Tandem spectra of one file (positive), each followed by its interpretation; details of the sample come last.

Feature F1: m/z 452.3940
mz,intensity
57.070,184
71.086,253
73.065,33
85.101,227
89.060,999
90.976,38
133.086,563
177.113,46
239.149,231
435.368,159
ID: Fragments: 239.149 C10H23O6+, 71.086 C5H11+. Tentatively CCCCCCCCCCCCCCOCCOCCOCCOCCOCCO or a related isomer (C24H50O6, [M+NH4]+). Likely class: Organooxygen compounds. RT 7.8 min.
Candidates for C24H50O6 [M+NH4]+, with the chance of each: CCCCCCCCCCCCCCOCCOCCOCCOCCOCCO, p=0.55; other, p=0.45

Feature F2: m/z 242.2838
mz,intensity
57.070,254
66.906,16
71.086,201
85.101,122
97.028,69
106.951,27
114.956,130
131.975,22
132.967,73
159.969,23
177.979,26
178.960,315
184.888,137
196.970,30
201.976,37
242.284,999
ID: Ion formula C16H36N+; adduct and structure open. RT 7.8 min.

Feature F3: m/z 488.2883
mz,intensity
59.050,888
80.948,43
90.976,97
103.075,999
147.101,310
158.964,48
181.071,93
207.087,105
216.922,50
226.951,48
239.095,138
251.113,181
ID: Ranked ion formulas (unconfirmed): C21H46NO9S+, score 0.11; C21H48NO7P2+, score 0.08. Low-mass fragments fit 103.075 C5H11O2+, 59.050 C3H7O+. RT 7.8 min.

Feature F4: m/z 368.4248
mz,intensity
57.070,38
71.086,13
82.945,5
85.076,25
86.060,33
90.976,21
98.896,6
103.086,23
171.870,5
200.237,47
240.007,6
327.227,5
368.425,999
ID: Ion C25H54N+, likely [M+H]+ of C25H53N; structure open. RT 7.8 min.

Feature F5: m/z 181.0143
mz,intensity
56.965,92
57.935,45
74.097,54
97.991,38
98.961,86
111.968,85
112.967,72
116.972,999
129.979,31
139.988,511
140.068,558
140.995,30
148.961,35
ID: Likely inorganic or metal-containing ion. RT 7.9 min.

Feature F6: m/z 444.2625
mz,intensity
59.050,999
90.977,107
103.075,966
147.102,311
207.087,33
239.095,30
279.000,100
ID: Low-mass fragments fit 147.102 C7H15O3+, 103.075 C5H11O2+, 59.050 C3H7O+. RT 7.9 min.

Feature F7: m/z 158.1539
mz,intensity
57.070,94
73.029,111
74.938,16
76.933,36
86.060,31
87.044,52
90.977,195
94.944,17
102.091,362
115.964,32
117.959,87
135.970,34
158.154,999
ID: Fragments: 102.091 C5H12NO+, 86.060 C4H8NO+, 57.070 C4H9+. Tentative composition C9H20NO+. RT 7.9 min.

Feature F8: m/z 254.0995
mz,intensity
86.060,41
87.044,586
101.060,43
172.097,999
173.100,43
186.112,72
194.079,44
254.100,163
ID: Main product ions: 172.097 C8H14NO3+, 87.044 C4H7O2+. [M+Na]+ of C10H17NO5; best candidate, uncertain: 2-[acetyl(2-acetyloxyethyl)amino]ethyl acetate, CC(=O)OCCN(CCOC(C)=O)C(C)=O. Likely class: Carboxylic acids and derivatives. RT 7.9 min.
Candidates for C10H17NO5 [M+Na]+, with the chance of each: 2-[acetyl(2-acetyloxyethyl)amino]ethyl acetate, CC(=O)OCCN(CCOC(C)=O)C(C)=O, p=0.65; other, p=0.35

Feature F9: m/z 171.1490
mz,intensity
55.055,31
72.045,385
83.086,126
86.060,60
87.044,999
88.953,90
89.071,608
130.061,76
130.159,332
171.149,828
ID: Ion C9H19N2O+, likely [M+H]+ of C9H18N2O; structure open. RT 7.9 min.

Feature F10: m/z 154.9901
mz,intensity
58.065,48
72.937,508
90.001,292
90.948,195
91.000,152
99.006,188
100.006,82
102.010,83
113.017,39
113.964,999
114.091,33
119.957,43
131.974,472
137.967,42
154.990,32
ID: Likely iron adduct ion: FeC4H7N2O+. RT 7.9 min.

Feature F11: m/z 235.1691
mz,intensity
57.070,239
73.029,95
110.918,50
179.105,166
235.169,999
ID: Fragments: 73.029 C3H5O2+, 57.070 C4H9+. Ion C15H23O2+, likely [M+H]+ of C15H22O2; structure open. RT 7.9 min.
Candidates for C15H22O2 [M+H]+, with the chance of each: 3,5-Ditert-butyl-4-hydroxybenzaldehyde, CC(C)(C)c1cc(C=O)cc(C(C)(C)C)c1O, p=0.40; 3,5-Di-tert-butylsalicylaldehyde, CC(C)(C)c1cc(C=O)c(O)c(C(C)(C)C)c1, p=0.12; other, p=0.48

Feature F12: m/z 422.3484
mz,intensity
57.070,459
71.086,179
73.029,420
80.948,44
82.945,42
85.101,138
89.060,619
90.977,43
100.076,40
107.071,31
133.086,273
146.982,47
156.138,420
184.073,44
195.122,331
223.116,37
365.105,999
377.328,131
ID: Ion formula C22H48NO6+; adduct and structure open. Likely class: Carboxylic acids and derivatives. RT 8.0 min.

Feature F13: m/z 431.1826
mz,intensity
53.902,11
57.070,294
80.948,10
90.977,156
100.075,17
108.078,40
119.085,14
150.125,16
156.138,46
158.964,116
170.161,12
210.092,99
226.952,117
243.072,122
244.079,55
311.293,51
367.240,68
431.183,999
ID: [M+Na]+ of C18H36N2O2S3; best candidate, uncertain: S-(dibutylcarbamoyldisulfanyl) N,N-dibutylcarbamothioate, CCCCN(CCCC)C(=O)SSSC(=O)N(CCCC)CCCC. Another ion of the same compound would help confirm this. RT 8.0 min.

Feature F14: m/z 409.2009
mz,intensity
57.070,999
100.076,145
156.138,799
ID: [M+H]+ of C18H36N2O2S3; best candidate, uncertain: S-(dibutylcarbamoyldisulfanyl) N,N-dibutylcarbamothioate, CCCCN(CCCC)C(=O)SSSC(=O)N(CCCC)CCCC. RT 8.0 min.
Candidates for C18H36N2O2S3 [M+H]+, with the chance of each: S-(dibutylcarbamoyldisulfanyl) N,N-dibutylcarbamothioate, CCCCN(CCCC)C(=O)SSSC(=O)N(CCCC)CCCC, p=0.66; other, p=0.34

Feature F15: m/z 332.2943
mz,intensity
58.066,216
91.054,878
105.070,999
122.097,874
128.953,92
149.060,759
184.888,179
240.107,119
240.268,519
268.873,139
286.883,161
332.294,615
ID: Peaks explained: 105.070 C8H9+, 91.054 C7H7+. Ion C22H38NO+, likely [M+H]+ of C22H37NO; structure open. RT 8.0 min.
Candidates for C22H37NO [M+H]+, with the chance of each: phenylethylamide 331, CCCCCCCCCCCCCC(=O)NCCc1ccccc1, p=0.29; other, p=0.71

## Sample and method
Source given for the study: food metagenome
Acquired on: maXis
Run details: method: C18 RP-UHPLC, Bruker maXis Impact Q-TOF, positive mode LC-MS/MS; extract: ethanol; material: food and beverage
Study: Global Foodomics dataset 3500
